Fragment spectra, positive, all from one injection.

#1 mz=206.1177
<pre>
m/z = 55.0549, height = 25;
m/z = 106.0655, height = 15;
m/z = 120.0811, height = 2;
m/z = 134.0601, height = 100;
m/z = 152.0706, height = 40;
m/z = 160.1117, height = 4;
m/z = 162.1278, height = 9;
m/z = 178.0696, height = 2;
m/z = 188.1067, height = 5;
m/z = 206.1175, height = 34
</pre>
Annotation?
C12H16NO2+; most likely C12H15NO2 as [M+H]+. No structure assigned. Confidence 0.86. It comes off at 5.8 min.
Peaks: m/z 206.1175 C12H16NO2+ (precursor); m/z 188.1067 C12H14NO+ loss of H2O; m/z 162.1278 C11H16N+ loss of CO2; m/z 160.1117 C11H14N+ loss of CH2O2; m/z 152.0706 C8H10NO2+ loss of C4H6; m/z 134.0601 C8H8NO+ loss of C4H8O; m/z 106.0655 C7H8N+ loss of C5H8O2; m/z 55.0549 C4H7+ loss of C8H9NO2

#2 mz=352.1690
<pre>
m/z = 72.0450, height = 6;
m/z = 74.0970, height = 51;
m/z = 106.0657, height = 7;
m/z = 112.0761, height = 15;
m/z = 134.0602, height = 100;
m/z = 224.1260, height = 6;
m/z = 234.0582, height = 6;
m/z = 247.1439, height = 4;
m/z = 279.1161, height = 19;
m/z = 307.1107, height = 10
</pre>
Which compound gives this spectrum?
Candidate ion formulas, none certain: C17H26N3O3S+ (70% of fragment height). The first would be C17H25N3O3S as [M+H]+. Under C17H26N3O3S+: fragment formulas: 279.1161 C14H19N2O2S+, 247.1439 C14H19N2O2+, 234.0582 C12H12NO2S+, 134.0602 C8H8NO+, 112.0761 C6H10NO+, 106.0657 C7H8N+, 74.0970 C4H12N+, 72.0450 C3H6NO+. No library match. It comes off at 5.8 min.

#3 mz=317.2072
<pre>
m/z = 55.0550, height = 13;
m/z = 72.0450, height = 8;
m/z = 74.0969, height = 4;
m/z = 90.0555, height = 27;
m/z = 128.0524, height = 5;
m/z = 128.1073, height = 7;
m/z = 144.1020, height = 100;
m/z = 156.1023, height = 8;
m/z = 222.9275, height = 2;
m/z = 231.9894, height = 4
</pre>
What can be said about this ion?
C15H29N2O5+; most likely C15H28N2O5 as [M+H]+. No structure assigned. Confidence 0.81. It comes off at 5.9 min.
Peaks: m/z 156.1023 C8H14NO2+ loss of C7H15NO3; m/z 144.1020 C7H14NO2+ loss of C8H15NO3; m/z 128.1073 C7H14NO+ loss of C8H15NO4; m/z 90.0555 C3H8NO2+; m/z 72.0450 C3H6NO+; m/z 55.0550 C4H7+

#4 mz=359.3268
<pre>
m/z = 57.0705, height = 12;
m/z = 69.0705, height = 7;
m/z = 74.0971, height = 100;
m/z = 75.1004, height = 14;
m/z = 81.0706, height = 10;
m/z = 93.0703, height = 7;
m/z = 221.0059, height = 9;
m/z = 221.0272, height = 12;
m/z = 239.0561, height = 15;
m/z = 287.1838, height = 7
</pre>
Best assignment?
Fragments with one fitting formula: 93.0703 C7H9+, 81.0706 C6H9+, 74.0971 C4H12N+, 69.0705 C5H9+. Candidate ion formulas, none certain: C20H43N2O3+ (38% of fragment height). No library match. It comes off at 5.9 min.

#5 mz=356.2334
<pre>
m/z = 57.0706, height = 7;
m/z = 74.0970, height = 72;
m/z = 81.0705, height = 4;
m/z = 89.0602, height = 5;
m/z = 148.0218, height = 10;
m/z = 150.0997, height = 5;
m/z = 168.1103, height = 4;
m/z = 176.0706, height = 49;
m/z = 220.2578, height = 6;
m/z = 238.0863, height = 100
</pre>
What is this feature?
Fragments with one fitting formula: 89.0602 C4H9O2+, 74.0970 C4H12N+. Candidate ion formulas, none certain: C21H30N3O2+ (47% of fragment height). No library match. It comes off at 5.9 min.

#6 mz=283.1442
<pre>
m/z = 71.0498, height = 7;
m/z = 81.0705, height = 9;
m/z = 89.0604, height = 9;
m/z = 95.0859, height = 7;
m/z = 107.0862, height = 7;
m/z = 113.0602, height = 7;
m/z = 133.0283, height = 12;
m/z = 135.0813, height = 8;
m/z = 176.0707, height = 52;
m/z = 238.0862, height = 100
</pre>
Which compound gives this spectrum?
C17H19N2O2+; most likely C17H18N2O2 as [M+H]+. No structure assigned. Confidence 0.78. It comes off at 5.9 min.
Peaks: m/z 238.0862 C15H12NO2+ loss of C2H7N; m/z 176.0707 C10H10NO2+ loss of C7H9N; m/z 135.0813 C9H11O+ loss of C8H8N2O; m/z 133.0283 C8H5O2+ loss of C9H14N2; m/z 113.0602 C6H9O2+ loss of C11H10N2; m/z 107.0862 C8H11+ loss of C9H8N2O2; m/z 95.0859 C7H11+ loss of C10H8N2O2; m/z 81.0705 C6H9+; m/z 71.0498 C4H7O+

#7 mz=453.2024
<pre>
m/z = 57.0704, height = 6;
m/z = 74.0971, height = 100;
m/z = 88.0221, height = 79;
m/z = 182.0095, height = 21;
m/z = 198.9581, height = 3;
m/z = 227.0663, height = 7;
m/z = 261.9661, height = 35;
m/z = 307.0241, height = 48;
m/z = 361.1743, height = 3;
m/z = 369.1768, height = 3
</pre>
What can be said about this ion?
Fragments with one fitting formula: 74.0971 C4H12N+, 57.0704 C4H9+. Formula: undetermined. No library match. It comes off at 6.0 min.

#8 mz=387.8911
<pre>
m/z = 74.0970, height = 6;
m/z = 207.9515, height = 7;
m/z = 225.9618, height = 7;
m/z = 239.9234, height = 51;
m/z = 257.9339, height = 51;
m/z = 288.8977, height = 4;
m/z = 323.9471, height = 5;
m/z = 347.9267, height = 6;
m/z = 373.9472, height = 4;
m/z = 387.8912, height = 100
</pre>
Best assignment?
Reads as inorganic or metal-containing ion. Confidence 0.80. It comes off at 6.0 min.

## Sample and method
MS platform: Q Exactive HF
Preparation in this study: Culture supernatant extracted by solid phase extraction (PPL); untargeted LC-MS/MS on Q Exactive HF.
Material: culture supernatant
Extract: solid phase extraction (PPL)
Data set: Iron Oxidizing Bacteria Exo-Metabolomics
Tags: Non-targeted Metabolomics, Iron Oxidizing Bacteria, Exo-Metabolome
